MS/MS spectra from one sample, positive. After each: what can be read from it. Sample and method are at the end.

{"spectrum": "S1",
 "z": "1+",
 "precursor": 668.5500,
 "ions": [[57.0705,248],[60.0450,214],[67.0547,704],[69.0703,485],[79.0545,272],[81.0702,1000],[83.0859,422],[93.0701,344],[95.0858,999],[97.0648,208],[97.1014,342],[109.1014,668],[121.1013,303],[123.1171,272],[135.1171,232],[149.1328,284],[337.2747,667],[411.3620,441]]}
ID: Ion formula probably C39H74NO7+. (p = 0.87). Elutes at 365 s.
Assigned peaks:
- 337.2747 C21H37O3+
- 149.1328 C11H17+
- 135.1171 C10H15+
- 123.1171 C9H15+
- 121.1013 C9H13+
- 109.1014 C8H13+
- 97.1014 C7H13+
- 97.0648 C6H9O+
- 95.0858 C7H11+
- 93.0701 C7H9+
- 83.0859 C6H11+
- 81.0702 C6H9+
- 79.0545 C6H7+
- 69.0703 C5H9+
- 67.0547 C5H7+
- 57.0705 C4H9+

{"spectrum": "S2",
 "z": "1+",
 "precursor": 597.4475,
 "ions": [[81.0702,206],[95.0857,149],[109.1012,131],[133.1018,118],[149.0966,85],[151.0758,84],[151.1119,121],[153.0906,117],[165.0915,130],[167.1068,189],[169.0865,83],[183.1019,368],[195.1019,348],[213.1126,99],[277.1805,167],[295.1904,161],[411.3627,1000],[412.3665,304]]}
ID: Small ions: 149.0966 C10H13O+, 133.1018 C10H13+, 109.1012 C8H13+, 95.0857 C7H11+, 81.0702 C6H9+. Elutes at 366 s.

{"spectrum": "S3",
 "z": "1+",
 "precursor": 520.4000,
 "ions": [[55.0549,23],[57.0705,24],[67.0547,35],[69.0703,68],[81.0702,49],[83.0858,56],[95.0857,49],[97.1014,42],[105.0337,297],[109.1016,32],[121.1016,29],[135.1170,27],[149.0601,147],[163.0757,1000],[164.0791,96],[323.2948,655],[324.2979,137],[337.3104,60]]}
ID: C31H54NO5+; most likely C31H50O5 as [M+NH4]+. No structure assigned. (p = 0.75). Elutes at 367 s.
Assigned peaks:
- 337.3104 C22H41O2+
- 323.2948 C21H39O2+
- 163.0757 C10H11O2+
- 149.0601 C9H9O2+
- 105.0337 C7H5O+
- 97.1014 C7H13+
- 95.0857 C7H11+
- 83.0858 C6H11+
- 81.0702 C6H9+
- 69.0703 C5H9+
Chance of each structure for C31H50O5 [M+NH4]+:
- CCCCCCCCC=CCCCCCCCC(=O)OCC(C)OCC(C)OC(=O)c1ccccc1 (in silico) 9%
- CCCCCCCCC=CCCCCCCCC(=O)OC(C)COC(C)COC(=O)c1ccccc1 (in silico) 6%
- none of these 85%

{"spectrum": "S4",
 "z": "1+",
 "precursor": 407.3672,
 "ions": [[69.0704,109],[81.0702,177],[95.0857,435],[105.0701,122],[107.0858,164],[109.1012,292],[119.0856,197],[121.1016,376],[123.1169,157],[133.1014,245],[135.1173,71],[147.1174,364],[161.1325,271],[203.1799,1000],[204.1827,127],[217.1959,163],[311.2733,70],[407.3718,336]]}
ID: Candidate ion formulas, none certain: C30H47+, score 0.73. Under C30H47+: fragments: 311.2733 C23H35+, 217.1959 C16H25+, 203.1799 C15H23+, 161.1325 C12H17+, 147.1174 C11H15+, 135.1173 C10H15+, 133.1014 C10H13+, 123.1169 C9H15+, 121.1016 C9H13+, 119.0856 C9H11+, 109.1012 C8H13+, 107.0858 C8H11+, 105.0701 C8H9+, 95.0857 C7H11+, 81.0702 C6H9+, 69.0704 C5H9+. Elutes at 368 s.

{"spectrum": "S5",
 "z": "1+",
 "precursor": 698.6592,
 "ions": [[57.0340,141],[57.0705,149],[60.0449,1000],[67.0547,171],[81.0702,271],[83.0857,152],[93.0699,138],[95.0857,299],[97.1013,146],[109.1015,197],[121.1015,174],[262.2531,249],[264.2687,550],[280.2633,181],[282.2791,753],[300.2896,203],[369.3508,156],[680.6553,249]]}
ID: Small ions: 121.1015 C9H13+, 109.1015 C8H13+, 97.1013 C7H13+, 95.0857 C7H11+, 93.0699 C7H9+, 83.0857 C6H11+, 81.0702 C6H9+, 67.0547 C5H7+, 60.0449 C2H6NO+, 57.0705 C4H9+, 57.0340 C3H5O+. Elutes at 369 s.

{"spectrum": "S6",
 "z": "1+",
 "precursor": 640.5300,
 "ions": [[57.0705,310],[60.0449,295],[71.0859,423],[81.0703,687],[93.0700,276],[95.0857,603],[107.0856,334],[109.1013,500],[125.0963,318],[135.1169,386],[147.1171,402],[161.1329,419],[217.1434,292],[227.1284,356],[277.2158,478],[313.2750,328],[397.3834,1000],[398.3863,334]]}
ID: Ion formula probably C41H70NO4+. (p = 0.86). Elutes at 369 s.
Assigned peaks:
- 397.3834 C29H49+
- 313.2750 C19H37O3+
- 277.2158 C18H29O2+
- 227.1284 C12H19O4+
- 217.1434 C11H21O4+
- 161.1329 C12H17+
- 147.1171 C11H15+
- 135.1169 C10H15+
- 125.0963 C8H13O+
- 109.1013 C8H13+
- 107.0856 C8H11+
- 95.0857 C7H11+
- 93.0700 C7H9+
- 81.0703 C6H9+
- 71.0859 C5H11+
- 57.0705 C4H9+

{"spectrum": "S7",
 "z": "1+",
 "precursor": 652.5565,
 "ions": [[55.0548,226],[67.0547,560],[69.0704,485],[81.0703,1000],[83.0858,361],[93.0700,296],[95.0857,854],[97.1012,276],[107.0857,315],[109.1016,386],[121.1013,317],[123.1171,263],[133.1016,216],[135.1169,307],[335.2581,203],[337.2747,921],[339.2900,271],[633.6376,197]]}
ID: Ion formula probably C39H74NO6+. Elutes at 369 s.
Assigned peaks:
- 339.2900 C21H39O3+
- 337.2747 C21H37O3+
- 335.2581 C21H35O3+
- 135.1169 C10H15+
- 133.1016 C10H13+
- 123.1171 C9H15+
- 121.1013 C9H13+
- 109.1016 C8H13+
- 107.0857 C8H11+
- 97.1012 C7H13+
- 95.0857 C7H11+
- 93.0700 C7H9+
- 83.0858 C6H11+
- 81.0703 C6H9+
- 69.0704 C5H9+
- 67.0547 C5H7+
- 55.0548 C4H7+

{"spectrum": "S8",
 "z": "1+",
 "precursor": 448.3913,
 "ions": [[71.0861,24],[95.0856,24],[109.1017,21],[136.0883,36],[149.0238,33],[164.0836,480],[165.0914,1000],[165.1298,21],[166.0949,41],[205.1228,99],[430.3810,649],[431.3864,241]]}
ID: Losses from the precursor: H2O to 430.3810. Candidate ion formulas, none certain: C27H50N3O2+, score 0.22. Elutes at 369 s.

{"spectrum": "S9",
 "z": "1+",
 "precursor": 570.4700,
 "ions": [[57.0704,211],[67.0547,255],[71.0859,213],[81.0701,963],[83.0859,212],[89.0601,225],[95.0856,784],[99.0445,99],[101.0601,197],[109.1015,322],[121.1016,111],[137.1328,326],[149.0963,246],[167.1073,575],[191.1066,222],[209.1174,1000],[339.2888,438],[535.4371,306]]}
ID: Small ions: 137.1328 C10H17+, 121.1016 C9H13+, 109.1015 C8H13+, 99.0445 C5H7O2+, 95.0856 C7H11+, 89.0601 C4H9O2+, 83.0859 C6H11+, 81.0701 C6H9+, 71.0859 C5H11+, 67.0547 C5H7+, 57.0704 C4H9+. Commonly read as 89.0601 (polyethylene glycol unit), though other structures fit. Candidate ion formulas, none certain: C33H64NO6+, score 0.42. Elutes at 371 s.

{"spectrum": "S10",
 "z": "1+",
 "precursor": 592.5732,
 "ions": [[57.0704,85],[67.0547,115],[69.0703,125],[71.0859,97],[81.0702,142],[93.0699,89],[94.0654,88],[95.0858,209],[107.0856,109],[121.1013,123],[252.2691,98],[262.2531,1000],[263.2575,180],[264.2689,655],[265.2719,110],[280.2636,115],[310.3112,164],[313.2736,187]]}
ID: Small ions: 121.1013 C9H13+, 107.0856 C8H11+, 95.0858 C7H11+, 94.0654 C6H8N+, 93.0699 C7H9+, 81.0702 C6H9+, 71.0859 C5H11+, 69.0703 C5H9+, 67.0547 C5H7+, 57.0704 C4H9+. Elutes at 372 s.

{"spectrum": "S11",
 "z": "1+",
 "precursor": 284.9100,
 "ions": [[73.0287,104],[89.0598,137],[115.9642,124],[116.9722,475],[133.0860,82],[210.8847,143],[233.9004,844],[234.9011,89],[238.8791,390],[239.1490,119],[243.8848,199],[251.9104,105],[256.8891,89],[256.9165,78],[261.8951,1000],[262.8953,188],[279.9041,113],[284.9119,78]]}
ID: Likely inorganic or metal-containing ion. (p = 0.80). Elutes at 372 s.

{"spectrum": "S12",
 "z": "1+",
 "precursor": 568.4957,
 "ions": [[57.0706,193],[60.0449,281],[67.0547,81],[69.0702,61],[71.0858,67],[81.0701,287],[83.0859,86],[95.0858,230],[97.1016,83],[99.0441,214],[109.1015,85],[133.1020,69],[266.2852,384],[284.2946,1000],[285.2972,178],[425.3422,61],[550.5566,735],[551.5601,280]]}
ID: Small ions: 133.1020 C10H13+, 109.1015 C8H13+, 97.1016 C7H13+, 95.0858 C7H11+, 83.0859 C6H11+, 81.0701 C6H9+, 71.0858 C5H11+, 69.0702 C5H9+, 67.0547 C5H7+, 60.0449 C2H6NO+, 57.0706 C4H9+. Elutes at 373 s.

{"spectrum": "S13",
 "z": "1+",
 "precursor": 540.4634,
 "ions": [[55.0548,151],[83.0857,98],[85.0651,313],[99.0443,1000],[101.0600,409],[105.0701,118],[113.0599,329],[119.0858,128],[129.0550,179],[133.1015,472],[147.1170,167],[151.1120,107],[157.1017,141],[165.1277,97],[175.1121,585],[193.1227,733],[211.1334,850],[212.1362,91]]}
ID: Ion formula probably C32H62NO5+. (p = 0.58). Elutes at 374 s.
Assigned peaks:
- 211.1334 C12H19O3+
- 193.1227 C12H17O2+
- 175.1121 C12H15O+
- 165.1277 C11H17O+
- 157.1017 C12H13+
- 151.1120 C10H15O+
- 147.1170 C11H15+
- 133.1015 C10H13+
- 129.0550 C6H9O3+
- 119.0858 C9H11+
- 113.0599 C6H9O2+
- 105.0701 C8H9+
- 101.0600 C5H9O2+
- 99.0443 C5H7O2+
- 85.0651 C5H9O+
- 83.0857 C6H11+
- 55.0548 C4H7+

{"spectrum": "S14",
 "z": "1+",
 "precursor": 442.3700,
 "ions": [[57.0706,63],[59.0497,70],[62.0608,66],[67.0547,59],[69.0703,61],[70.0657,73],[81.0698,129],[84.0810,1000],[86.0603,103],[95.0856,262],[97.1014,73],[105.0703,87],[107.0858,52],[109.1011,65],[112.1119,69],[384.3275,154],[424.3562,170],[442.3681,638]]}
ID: C29H48NO2+; most likely C29H47NO2 as [M+H]+. No structure assigned. This scan alone may not settle the call. (p = 0.73). Elutes at 375 s.
Assigned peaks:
- 442.3681 precursor
- 424.3562 C29H46NO+ loss of H2O
- 384.3275 C26H42NO+ loss of C3H6O
- 112.1119 C7H14N+
- 109.1011 C8H13+
- 107.0858 C8H11+
- 105.0703 C8H9+
- 97.1014 C7H13+
- 95.0856 C7H11+
- 86.0603 C4H8NO+
- 84.0810 C5H10N+
- 81.0698 C6H9+
- 70.0657 C4H8N+
- 69.0703 C5H9+
- 67.0547 C5H7+
- 62.0608 C2H8NO+
- 59.0497 C3H7O+
- 57.0706 C4H9+
Chance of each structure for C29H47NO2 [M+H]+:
- COC1CCC2(C)C(CCC3C4CCC5(CC(C)=C4CC32)OC2CC(C)CNC2C5C)C1 12%
- CC(CC1CCCCN(C)C1=O)C1CCC2C3CC=C4CC(O)CCC4(C)C3CCC12C 8%
- CCN1CCCC(CC(C)C2CCC3C4CC=C5CC(O)CCC5(C)C4CCC23C)C1=O 5%
- CC1=C2CC3C(CCC4CC(C)CCC43C)C2CCC2(C1)OC1CC(C)CN(O)C1C2C 3%
- none of these 72%

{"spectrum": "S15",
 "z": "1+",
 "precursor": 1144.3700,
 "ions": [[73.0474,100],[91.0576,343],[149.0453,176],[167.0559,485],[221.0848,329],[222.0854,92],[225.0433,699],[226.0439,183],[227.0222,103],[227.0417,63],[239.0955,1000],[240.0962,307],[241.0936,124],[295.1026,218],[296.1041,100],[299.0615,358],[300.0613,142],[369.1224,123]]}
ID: Likely siloxane background ion. (p = 0.95). Elutes at 375 s.

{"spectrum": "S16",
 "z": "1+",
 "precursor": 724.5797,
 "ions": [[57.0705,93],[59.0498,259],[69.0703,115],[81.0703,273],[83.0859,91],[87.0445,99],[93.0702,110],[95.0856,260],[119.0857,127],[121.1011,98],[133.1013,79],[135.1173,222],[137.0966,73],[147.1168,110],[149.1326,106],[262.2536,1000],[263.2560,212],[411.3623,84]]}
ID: Small ions: 149.1326 C11H17+, 147.1168 C11H15+, 135.1173 C10H15+, 133.1013 C10H13+, 121.1011 C9H13+, 119.0857 C9H11+, 95.0856 C7H11+, 93.0702 C7H9+, 87.0445 C4H7O2+, 83.0859 C6H11+, 81.0703 C6H9+, 69.0703 C5H9+, 59.0498 C3H7O+, 57.0705 C4H9+. Elutes at 376 s.

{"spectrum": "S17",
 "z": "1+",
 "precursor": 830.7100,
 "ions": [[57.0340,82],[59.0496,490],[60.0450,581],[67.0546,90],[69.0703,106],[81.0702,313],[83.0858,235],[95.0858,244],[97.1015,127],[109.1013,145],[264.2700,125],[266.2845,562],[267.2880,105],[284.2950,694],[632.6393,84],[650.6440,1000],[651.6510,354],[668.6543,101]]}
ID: Tentatively the lipid HexCer 42:0;O3 (C48H95NO9, [M+H]+). (p = 0.53). Elutes at 377 s.
Assigned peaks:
- 668.6543 C42H86NO4+
- 650.6440 C42H84NO3+
- 284.2950 C18H38NO+
- 266.2845 C18H36N+
- 264.2700 C18H34N+
- 109.1013 C8H13+
- 97.1015 C7H13+
- 95.0858 C7H11+
- 83.0858 C6H11+
- 81.0702 C6H9+
- 69.0703 C5H9+
- 67.0546 C5H7+
- 60.0450 C2H6NO+
- 59.0496 C3H7O+
- 57.0340 C3H5O+

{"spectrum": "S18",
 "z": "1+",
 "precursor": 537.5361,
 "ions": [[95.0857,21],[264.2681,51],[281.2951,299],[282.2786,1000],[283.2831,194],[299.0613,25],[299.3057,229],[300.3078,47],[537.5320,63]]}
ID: [M+H]+ of C34H68N2O2; a weak lead is N-[2-(hexadecanoylamino)ethyl]hexadecanamide, CCCCCCCCCCCCCCCC(=O)NCCNC(=O)CCCCCCCCCCCCCCC or something close to it. Class: Fatty Acyls. (p = 0.68). Elutes at 378 s.
Assigned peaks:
- 537.5320 precursor
- 299.3057 C18H39N2O+
- 282.2786 C18H36NO+
- 281.2951 C18H37N2+
- 264.2681 C18H34N+
Chance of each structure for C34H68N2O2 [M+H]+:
- N-[2-(hexadecanoylamino)ethyl]hexadecanamide, CCCCCCCCCCCCCCCC(=O)NCCNC(=O)CCCCCCCCCCCCCCC 68%
- none of these 32%

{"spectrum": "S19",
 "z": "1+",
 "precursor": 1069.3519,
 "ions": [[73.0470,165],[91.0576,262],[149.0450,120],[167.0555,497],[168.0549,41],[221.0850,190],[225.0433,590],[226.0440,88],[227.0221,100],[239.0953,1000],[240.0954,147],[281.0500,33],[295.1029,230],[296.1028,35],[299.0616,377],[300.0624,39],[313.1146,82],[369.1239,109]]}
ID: Likely siloxane background ion. (p = 0.95). Elutes at 378 s.

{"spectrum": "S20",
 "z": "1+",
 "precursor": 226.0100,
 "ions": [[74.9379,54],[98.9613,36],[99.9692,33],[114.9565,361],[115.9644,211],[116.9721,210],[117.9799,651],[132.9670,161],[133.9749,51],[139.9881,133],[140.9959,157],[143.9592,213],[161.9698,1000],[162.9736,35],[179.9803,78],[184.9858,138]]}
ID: Likely inorganic or metal-containing ion. (p = 0.80). Elutes at 379 s.

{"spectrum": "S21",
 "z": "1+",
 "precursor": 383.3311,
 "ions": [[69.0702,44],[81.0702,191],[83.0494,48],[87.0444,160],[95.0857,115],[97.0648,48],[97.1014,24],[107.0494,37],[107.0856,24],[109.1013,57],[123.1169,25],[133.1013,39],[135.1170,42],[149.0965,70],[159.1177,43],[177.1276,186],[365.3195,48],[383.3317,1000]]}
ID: [M+H]+ of C27H42O; best candidate, uncertain: Cholest-4,6-Dien-3-One, CC(C)CCCC(C)C1CCC2C3C=CC4=CC(=O)CCC4(C)C3CCC12C. Class: Steroids and steroid derivatives. (p = 0.69). Elutes at 379 s.
Assigned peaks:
- 383.3317 precursor
- 365.3195 C27H41+ loss of H2O
- 177.1276 C12H17O+
- 159.1177 C12H15+
- 149.0965 C10H13O+
- 135.1170 C10H15+
- 133.1013 C10H13+
- 123.1169 C9H15+
- 109.1013 C8H13+
- 107.0856 C8H11+
- 107.0494 C7H7O+
- 97.1014 C7H13+
- 97.0648 C6H9O+
- 95.0857 C7H11+
- 83.0494 C5H7O+
- 81.0702 C6H9+
- 69.0702 C5H9+
Chance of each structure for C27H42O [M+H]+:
- Cholest-4,6-Dien-3-One, CC(C)CCCC(C)C1CCC2C3C=CC4=CC(=O)CCC4(C)C3CCC12C 69%
- 3,5-cholestadien-7-one, CC(C)CCCC(C)C1CCC2C3C(=O)C=C4C=CCCC4(C)C3CCC12C 9%
- none of these 22%

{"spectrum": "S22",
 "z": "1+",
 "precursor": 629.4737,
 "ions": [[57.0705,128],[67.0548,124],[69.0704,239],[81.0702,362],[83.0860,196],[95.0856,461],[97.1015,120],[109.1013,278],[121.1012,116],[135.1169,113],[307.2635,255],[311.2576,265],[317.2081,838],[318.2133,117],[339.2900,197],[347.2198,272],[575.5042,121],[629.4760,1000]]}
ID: Ion formula probably C37H66NaO6+. Elutes at 380 s.
Assigned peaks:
- 629.4760 precursor
- 347.2198 C19H32NaO4+
- 339.2900 C21H39O3+
- 317.2081 C18H30NaO3+
- 307.2635 C20H35O2+
- 135.1169 C10H15+
- 121.1012 C9H13+
- 109.1013 C8H13+
- 97.1015 C7H13+
- 95.0856 C7H11+
- 83.0860 C6H11+
- 81.0702 C6H9+
- 69.0704 C5H9+
- 67.0548 C5H7+
- 57.0705 C4H9+

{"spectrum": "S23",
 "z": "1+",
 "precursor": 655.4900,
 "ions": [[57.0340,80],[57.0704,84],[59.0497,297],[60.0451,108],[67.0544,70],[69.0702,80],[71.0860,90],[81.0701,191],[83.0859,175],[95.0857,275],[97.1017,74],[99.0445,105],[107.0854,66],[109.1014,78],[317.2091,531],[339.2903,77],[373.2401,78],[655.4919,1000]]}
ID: [M+Na]+ of C34H68N2O8; a weak lead is rhizochalin, CC(N)C(O)CCCCCCCC(=O)CCCCCCCCCCCCCCC(OC1OC(CO)C(O)C(O)C1O)C(C)N or something close to it. This ion alone may not settle the call. (p = 0.60). Elutes at 380 s.
Assigned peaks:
- 655.4919 precursor
- 339.2903 C21H39O3+
- 109.1014 C8H13+
- 107.0854 C8H11+
- 99.0445 C5H7O2+
- 97.1017 C7H13+
- 95.0857 C7H11+
- 83.0859 C6H11+
- 81.0701 C6H9+
- 71.0860 C5H11+
- 69.0702 C5H9+
- 67.0544 C5H7+
- 60.0451 C2H6NO+
- 59.0497 C3H7O+
- 57.0704 C4H9+
- 57.0340 C3H5O+

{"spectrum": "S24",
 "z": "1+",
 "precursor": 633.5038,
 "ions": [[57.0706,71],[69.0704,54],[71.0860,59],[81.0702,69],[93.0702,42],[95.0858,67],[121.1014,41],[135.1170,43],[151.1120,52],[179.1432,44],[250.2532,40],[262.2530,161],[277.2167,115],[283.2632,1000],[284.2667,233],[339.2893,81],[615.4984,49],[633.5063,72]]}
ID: [M+H]+ of C34H68N2O8; probably rhizochalin, CC(N)C(O)CCCCCCCC(=O)CCCCCCCCCCCCCCC(OC1OC(CO)C(O)C(O)C1O)C(C)N or a near isomer. (p = 0.70). Elutes at 380 s.
Assigned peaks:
- 633.5063 precursor
- 615.4984 C34H67N2O7+ loss of H2O
- 339.2893 C21H39O3+
- 283.2632 C18H35O2+
- 277.2167 C18H29O2+
- 262.2530 C18H32N+
- 179.1432 C12H19O+
- 151.1120 C10H15O+
- 135.1170 C10H15+
- 121.1014 C9H13+
- 95.0858 C7H11+
- 93.0702 C7H9+
- 81.0702 C6H9+
- 71.0860 C5H11+
- 69.0704 C5H9+
- 57.0706 C4H9+
Chance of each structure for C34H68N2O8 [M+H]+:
- rhizochalin, CC(N)C(O)CCCCCCCC(=O)CCCCCCCCCCCCCCC(OC1OC(CO)C(O)C(O)C1O)C(C)N 70%
- none of these 30%

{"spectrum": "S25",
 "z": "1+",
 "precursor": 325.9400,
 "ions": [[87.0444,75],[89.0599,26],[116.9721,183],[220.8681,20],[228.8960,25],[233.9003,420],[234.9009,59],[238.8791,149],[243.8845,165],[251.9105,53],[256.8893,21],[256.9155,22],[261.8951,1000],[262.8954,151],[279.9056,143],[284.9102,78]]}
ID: Likely inorganic or metal-containing ion. (p = 0.80). Elutes at 381 s.

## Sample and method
Organism: Homo sapiens
Acquired on: Q Exactive
This injection: method: C18 reverse phase, positive ESI, Q Exactive; time: day 7; material: feces; extract: ethanol-water (9:1)
